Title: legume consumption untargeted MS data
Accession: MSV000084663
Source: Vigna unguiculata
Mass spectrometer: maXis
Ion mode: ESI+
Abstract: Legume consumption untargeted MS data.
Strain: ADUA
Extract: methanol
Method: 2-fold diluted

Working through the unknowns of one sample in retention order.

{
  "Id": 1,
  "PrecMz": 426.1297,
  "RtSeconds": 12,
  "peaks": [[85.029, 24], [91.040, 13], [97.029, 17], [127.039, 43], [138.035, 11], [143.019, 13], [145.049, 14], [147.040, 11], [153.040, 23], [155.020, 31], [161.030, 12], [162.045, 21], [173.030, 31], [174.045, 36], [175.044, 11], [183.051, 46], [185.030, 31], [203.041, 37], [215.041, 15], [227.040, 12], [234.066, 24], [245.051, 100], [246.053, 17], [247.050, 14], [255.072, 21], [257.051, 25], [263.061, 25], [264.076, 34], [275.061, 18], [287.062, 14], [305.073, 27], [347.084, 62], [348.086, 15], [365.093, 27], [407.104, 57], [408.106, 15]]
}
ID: Precursor loses C6H10O5 to 264.076. Small ions: 97.029 C5H5O2+, 91.040 C3H7O3+, 85.029 C4H5O2+.

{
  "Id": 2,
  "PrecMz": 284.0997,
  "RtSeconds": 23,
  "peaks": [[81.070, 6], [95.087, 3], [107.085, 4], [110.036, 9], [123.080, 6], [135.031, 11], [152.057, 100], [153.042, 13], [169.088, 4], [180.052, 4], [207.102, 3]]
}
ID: [M+H]+ of C10H13N5O5, probably Guanosine, Nc1nc2c(ncn2C2OC(CO)C(O)C2O)c(=O)[nH]1.
Ranked candidates for C10H13N5O5 [M+H]+: 71% Guanosine, Nc1nc2c(ncn2C2OC(CO)C(O)C2O)c(=O)[nH]1 | 29% something else
Peak assignments: m/z 81.070 C6H9+ | m/z 110.036 C4H4N3O+ loss of C6H10N2O4 | m/z 135.031 C5H3N4O+ loss of C5H11NO4 | m/z 152.057 C5H6N5O+ protonated guanine | m/z 153.042 C5H5N4O2+ loss of C5H9NO3 | m/z 180.052 C6H6N5O2+ loss of C4H8O3

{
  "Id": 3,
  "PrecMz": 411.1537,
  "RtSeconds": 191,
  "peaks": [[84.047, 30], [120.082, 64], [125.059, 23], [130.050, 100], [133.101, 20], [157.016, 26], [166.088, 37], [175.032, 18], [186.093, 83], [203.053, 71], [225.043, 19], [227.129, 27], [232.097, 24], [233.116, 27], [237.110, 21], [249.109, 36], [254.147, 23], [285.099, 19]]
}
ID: Tentative formulas, best first: C20H24N2NaO6+, score 0.08. Small ions: 166.088 C9H12NO2+, 133.101 C10H13+, 130.050 C5H8NO3+, 120.082 C8H10N+.

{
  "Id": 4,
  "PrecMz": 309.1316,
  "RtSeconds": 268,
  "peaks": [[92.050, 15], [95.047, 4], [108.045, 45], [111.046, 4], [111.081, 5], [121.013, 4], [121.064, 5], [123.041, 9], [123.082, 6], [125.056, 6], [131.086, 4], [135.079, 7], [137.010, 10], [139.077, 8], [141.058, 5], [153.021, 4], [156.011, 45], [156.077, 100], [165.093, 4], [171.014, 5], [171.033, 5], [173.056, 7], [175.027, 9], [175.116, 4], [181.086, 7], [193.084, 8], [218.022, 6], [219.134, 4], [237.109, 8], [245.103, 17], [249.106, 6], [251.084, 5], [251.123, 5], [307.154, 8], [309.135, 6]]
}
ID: Small ions: 173.056 C6H9N2O4+, 108.045 C6H6NO+, 92.050 C6H6N+.

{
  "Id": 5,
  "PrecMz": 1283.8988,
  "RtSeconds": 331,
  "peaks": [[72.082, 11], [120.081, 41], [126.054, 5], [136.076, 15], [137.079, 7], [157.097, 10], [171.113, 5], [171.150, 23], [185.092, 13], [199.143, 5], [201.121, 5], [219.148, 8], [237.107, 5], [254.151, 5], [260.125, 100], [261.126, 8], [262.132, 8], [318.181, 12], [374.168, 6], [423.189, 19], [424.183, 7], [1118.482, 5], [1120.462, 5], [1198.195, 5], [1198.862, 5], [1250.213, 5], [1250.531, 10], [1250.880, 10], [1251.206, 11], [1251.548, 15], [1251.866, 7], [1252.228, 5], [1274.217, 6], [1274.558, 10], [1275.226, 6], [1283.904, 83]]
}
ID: Best ion formula, uncertain: C68H119N10O13+.
Peak assignments: m/z 72.082 C4H10N+ | m/z 120.081 C8H10N+ | m/z 136.076 C8H10NO+ | m/z 157.097 C7H13N2O2+ | m/z 171.113 C8H15N2O2+ | m/z 171.150 C9H19N2O+ | m/z 185.092 C8H13N2O3+ | m/z 254.151 C12H20N3O3+ | m/z 260.125 C10H18N3O5+ | m/z 1283.904 C68H119N10O13+ precursor

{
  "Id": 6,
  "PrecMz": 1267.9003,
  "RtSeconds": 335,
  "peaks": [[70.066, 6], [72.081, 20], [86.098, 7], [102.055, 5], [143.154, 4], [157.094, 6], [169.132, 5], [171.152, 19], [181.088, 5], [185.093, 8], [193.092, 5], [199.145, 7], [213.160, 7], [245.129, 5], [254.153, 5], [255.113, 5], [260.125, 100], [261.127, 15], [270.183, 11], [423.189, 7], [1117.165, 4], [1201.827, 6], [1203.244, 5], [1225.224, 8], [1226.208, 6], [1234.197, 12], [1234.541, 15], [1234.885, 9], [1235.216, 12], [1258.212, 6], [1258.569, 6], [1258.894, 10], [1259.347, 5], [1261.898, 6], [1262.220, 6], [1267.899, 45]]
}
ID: Small ions: 102.055 C4H8NO2+, 86.098 C5H12N+, 72.081 C4H10N+, 70.066 C4H8N+.

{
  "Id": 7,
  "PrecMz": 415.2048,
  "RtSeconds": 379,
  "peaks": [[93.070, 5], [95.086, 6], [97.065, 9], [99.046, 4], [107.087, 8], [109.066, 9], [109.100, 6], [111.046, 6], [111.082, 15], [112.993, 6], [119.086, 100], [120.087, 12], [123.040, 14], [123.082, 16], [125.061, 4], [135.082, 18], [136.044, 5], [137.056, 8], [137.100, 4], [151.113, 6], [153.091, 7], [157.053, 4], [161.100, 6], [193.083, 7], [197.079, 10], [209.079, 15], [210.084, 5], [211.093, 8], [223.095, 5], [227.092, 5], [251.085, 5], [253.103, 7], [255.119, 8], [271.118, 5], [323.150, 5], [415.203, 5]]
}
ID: Small ions: 151.113 C10H15O+, 119.086 C9H11+, 111.082 C7H11O+, 109.066 C7H9O+, 107.087 C8H11+, 95.086 C7H11+, 93.070 C7H9+.

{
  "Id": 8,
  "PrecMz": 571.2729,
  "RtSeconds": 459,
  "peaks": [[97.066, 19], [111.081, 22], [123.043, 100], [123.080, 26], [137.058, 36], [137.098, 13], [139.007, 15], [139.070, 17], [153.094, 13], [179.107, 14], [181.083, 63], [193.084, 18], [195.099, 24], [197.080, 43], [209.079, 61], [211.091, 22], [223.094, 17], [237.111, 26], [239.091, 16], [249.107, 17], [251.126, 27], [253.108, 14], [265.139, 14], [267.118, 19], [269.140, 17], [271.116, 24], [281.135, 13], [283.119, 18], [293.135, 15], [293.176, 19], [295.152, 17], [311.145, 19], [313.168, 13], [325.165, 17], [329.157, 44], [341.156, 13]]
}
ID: Tentative formulas, best first: C26H44NaO12+, score 0.13.

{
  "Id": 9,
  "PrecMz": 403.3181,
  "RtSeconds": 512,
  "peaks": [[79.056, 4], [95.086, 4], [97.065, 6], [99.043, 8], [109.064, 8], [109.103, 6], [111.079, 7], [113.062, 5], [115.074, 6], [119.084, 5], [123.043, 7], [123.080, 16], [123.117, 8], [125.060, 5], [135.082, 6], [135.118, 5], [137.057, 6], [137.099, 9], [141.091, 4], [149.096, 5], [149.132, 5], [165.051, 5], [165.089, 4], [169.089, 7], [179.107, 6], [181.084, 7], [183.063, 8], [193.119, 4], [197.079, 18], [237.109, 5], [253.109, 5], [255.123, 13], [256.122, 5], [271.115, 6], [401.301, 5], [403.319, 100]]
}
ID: Small ions: 135.118 C10H15+, 123.117 C9H15+, 95.086 C7H11+.

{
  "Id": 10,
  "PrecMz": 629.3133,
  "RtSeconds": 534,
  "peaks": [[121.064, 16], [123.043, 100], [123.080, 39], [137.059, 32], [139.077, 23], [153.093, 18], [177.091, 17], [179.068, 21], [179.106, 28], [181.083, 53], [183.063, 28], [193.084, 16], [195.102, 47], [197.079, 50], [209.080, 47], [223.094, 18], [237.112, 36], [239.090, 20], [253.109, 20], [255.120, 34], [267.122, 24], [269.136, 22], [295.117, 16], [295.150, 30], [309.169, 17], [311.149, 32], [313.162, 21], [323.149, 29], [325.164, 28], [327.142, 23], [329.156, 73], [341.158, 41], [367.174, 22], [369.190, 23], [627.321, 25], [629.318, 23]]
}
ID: Not annotated.

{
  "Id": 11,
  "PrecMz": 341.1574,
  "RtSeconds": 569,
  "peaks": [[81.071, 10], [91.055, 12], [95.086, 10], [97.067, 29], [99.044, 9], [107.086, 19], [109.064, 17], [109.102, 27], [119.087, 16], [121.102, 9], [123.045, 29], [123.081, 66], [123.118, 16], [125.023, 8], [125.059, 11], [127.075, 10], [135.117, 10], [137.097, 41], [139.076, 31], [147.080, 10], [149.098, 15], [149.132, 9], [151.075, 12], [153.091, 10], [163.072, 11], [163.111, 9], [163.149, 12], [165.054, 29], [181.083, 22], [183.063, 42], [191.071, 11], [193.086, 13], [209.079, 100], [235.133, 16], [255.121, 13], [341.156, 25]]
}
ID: Best ion formula, uncertain: C15H26NaO7+. The call may need more than this one scan.
Peak assignments: m/z 81.071 C6H9+ | m/z 91.055 C7H7+ | m/z 95.086 C7H11+ | m/z 99.044 C5H7O2+ | m/z 107.086 C8H11+ | m/z 109.102 C8H13+ | m/z 119.087 C9H11+ | m/z 127.075 C7H11O2+ | m/z 135.117 C10H15+ | m/z 139.076 C8H11O2+ | m/z 151.075 C9H11O2+ loss of C6H15NaO5 | m/z 153.091 C9H13O2+ loss of C6H13NaO5 | m/z 163.111 C9H16NaO+ loss of C6H10O6 | m/z 163.149 C12H19+ loss of C3H7NaO7

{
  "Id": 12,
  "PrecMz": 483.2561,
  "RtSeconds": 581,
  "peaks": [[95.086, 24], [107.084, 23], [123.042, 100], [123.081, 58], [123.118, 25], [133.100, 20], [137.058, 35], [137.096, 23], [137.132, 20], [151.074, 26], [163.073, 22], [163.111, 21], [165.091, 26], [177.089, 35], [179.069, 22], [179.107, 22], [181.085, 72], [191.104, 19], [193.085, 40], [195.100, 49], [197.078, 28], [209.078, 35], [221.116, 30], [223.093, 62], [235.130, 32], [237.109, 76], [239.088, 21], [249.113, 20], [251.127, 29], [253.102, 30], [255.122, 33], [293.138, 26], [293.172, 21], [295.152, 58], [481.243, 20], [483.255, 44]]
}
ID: Small ions: 137.132 C10H17+, 123.118 C9H15+, 95.086 C7H11+.

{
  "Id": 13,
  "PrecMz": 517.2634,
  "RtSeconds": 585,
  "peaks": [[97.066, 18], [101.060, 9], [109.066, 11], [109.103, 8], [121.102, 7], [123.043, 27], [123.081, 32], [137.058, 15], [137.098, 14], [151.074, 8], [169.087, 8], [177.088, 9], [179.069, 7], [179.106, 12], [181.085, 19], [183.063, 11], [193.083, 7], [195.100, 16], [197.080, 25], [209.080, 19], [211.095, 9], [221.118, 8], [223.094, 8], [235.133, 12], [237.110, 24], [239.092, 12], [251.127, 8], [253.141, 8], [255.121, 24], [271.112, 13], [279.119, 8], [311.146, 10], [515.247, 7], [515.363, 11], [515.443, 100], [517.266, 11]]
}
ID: Small ions: 109.066 C7H9O+, 101.060 C5H9O2+, 97.066 C6H9O+.

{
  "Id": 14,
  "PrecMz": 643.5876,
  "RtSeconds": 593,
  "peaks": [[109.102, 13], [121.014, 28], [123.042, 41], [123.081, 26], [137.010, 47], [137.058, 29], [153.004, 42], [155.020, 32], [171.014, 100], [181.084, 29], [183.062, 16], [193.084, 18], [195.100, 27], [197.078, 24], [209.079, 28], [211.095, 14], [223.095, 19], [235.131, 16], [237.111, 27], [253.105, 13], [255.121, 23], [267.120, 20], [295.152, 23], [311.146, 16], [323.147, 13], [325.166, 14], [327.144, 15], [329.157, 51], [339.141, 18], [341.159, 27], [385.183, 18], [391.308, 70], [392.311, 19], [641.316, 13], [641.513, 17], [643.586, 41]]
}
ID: Small ions: 109.102 C8H13+.

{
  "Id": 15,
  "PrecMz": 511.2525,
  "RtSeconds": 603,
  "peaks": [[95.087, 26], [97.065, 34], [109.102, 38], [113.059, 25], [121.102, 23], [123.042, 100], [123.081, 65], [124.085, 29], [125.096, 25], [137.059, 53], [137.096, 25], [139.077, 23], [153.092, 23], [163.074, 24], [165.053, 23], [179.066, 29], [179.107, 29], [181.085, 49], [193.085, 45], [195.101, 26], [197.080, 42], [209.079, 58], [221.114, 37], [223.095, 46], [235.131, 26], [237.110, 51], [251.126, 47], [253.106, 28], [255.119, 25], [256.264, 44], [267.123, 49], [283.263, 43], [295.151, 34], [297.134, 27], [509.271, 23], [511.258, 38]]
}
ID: Small ions: 153.092 C9H13O2+, 139.077 C8H11O2+, 109.102 C8H13+.

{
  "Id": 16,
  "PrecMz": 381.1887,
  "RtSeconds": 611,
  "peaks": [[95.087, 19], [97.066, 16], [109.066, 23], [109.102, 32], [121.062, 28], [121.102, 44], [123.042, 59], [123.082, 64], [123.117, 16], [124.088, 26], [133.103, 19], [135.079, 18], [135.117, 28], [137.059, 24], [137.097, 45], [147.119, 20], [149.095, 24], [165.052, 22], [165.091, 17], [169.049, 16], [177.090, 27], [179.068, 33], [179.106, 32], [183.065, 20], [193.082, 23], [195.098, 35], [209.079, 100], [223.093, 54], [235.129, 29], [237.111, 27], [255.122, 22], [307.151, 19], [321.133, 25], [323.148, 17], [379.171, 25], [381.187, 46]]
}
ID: Best ion formula, uncertain: C18H30NaO7+. The call may need more than this one scan.
Peak assignments: m/z 95.087 C7H11+ | m/z 97.066 C6H9O+ | m/z 109.102 C8H13+ | m/z 123.117 C9H15+ | m/z 135.079 C7H12NaO+ | m/z 135.117 C10H15+ | m/z 149.095 C8H14NaO+ | m/z 165.052 C7H10NaO3+ | m/z 165.091 C10H13O2+ | m/z 169.049 C6H10NaO4+ | m/z 321.133 C15H22NaO6+ loss of C3H8O | m/z 381.187 C18H30NaO7+ precursor
